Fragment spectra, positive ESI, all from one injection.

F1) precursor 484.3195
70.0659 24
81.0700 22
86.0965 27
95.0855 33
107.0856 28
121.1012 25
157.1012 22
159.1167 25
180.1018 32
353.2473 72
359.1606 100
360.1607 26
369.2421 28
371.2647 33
Low-mass fragments fit 159.1167 C12H15+, 157.1012 C12H13+, 121.1012 C9H13+, 107.0856 C8H11+, 95.0855 C7H11+, 86.0965 C5H12N+, 81.0700 C6H9+, 70.0659 C4H8N+. Elutes at 3.5 min.

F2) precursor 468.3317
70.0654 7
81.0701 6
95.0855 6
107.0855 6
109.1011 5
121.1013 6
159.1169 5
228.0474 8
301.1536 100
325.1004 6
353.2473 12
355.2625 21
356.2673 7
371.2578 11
Ion formula probably C26H46NO6+. (p = 0.54). Elutes at 3.7 min.
Peaks:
371.2578 C24H35O3+ (loss of C2H11NO3)
355.2625 C24H35O2+
353.2473 C24H33O2+
301.1536 C14H23NO6+•
159.1169 C12H15+
121.1013 C9H13+
109.1011 C8H13+
107.0855 C8H11+
95.0855 C7H11+
81.0701 C6H9+

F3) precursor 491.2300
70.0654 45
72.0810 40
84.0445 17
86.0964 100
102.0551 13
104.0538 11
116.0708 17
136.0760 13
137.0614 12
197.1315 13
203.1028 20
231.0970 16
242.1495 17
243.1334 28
Low-mass fragments fit 136.0760 C8H10NO+, 116.0708 C5H10NO2+, 102.0551 C4H8NO2+, 86.0964 C5H12N+, 84.0445 C4H6NO+, 72.0810 C4H10N+, 70.0654 C4H8N+. Elutes at 1.7 min.

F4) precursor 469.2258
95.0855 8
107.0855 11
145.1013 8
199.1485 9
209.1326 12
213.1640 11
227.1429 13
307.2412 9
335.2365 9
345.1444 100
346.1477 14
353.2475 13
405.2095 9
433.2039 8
Low-mass fragments fit 145.1013 C11H13+, 107.0855 C8H11+, 95.0855 C7H11+. Elutes at 3.5 min.

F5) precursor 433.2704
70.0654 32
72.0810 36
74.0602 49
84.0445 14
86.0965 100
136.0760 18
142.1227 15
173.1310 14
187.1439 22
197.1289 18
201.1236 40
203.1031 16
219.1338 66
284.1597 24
Low-mass fragments fit 86.0965 C5H12N+, 84.0445 C4H6NO+, 74.0602 C3H8NO+, 72.0810 C4H10N+, 70.0654 C4H8N+. Elutes at 1.7 min.

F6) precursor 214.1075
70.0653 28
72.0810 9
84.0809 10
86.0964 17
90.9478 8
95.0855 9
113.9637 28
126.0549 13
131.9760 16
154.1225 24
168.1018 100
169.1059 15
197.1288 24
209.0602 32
Ion C10H16NO4+, likely [M+H]+ of C10H15NO4; structure open. (p = 0.88). Elutes at 2.3 min.
Peaks:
168.1018 C9H14NO2+ (loss of CH2O2)
126.0549 C6H8NO2+ (loss of C4H8O2)
95.0855 C7H11+
86.0964 C5H12N+
84.0809 C5H10N+
72.0810 C4H10N+
70.0653 C4H8N+
Possible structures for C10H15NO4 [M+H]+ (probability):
0.17 kainic acid, C=C(C)C1CNC(C(=O)O)C1CC(=O)O
0.12 CC1(C)OC(=O)CC2C(C(=O)O)NCC21
0.71 none of these

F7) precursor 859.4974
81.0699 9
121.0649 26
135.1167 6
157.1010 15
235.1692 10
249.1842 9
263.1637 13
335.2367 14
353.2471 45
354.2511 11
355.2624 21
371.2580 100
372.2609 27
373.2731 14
Low-mass fragments fit 157.1010 C12H13+, 135.1167 C10H15+, 81.0699 C6H9+. Elutes at 3.8 min.

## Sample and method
Organism or sample type: Mus musculus
Instrument: Q-Exactive
Study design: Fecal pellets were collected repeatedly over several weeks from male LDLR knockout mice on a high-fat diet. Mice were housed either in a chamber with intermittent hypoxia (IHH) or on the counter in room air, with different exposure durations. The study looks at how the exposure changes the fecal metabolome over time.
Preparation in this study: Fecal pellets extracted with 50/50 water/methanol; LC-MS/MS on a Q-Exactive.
Sample: extract: 50/50 water/methanol; genotype: LDLR knockout; cage: 7; time: collection 13; dose: 6 weeks; medium: high-fat diet; latitude and longitude as deposited: 32.84 N, 117.26 W; setting: On counter; material: feces; treatment: room air control
Title: Mouse Fecal Metabolites
Repository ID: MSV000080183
